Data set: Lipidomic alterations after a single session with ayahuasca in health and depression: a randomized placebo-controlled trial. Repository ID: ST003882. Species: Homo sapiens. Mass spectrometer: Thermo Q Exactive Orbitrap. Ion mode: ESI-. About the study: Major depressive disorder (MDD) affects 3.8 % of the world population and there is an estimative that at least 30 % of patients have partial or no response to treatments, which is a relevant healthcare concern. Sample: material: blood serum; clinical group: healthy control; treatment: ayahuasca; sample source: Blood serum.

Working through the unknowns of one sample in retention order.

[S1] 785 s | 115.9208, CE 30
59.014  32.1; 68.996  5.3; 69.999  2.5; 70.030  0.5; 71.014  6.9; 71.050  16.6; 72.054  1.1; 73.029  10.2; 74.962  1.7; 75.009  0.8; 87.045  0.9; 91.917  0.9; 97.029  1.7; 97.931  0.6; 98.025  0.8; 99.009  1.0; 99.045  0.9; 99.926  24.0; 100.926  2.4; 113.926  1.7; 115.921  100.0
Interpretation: No confident match or formula.

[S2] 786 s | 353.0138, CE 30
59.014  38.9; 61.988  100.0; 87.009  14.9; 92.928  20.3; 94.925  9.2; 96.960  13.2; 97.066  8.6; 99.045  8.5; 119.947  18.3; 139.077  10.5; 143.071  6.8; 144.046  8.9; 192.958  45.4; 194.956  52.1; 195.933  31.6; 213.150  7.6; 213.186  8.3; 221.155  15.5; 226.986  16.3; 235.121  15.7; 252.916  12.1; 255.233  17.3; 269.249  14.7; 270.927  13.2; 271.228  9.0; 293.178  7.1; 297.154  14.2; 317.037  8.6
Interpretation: Candidate ion formulas, none certain: C12H15Cl2N2O4S- (score 0.57, explains 63%). Under C12H15Cl2N2O4S-: assigned ions: 317.037 C12H14ClN2O4S-, 226.986 C8H4ClN2O4-, 194.956 C5H5Cl2N2S-, 192.958 C5H3Cl2N2O2-, 144.046 C9H6NO-, 143.071 C7H11O3-, 139.077 C8H11O2-, 99.045 C5H7O2-, 97.066 C6H9O-, 96.960 HO4S-, 87.009 C3H3O3-, 59.014 C2H3O2-.

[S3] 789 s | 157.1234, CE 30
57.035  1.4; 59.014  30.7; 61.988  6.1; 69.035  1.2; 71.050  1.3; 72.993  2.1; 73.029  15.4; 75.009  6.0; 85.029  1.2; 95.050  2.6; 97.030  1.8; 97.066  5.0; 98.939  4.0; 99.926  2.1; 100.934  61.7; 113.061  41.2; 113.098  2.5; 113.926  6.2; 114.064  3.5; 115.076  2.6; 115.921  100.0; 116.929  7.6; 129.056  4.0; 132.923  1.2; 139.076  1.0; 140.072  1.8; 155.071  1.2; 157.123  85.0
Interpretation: Likely formula C9H18O2 ([M-H]-, ion C9H17O2-).
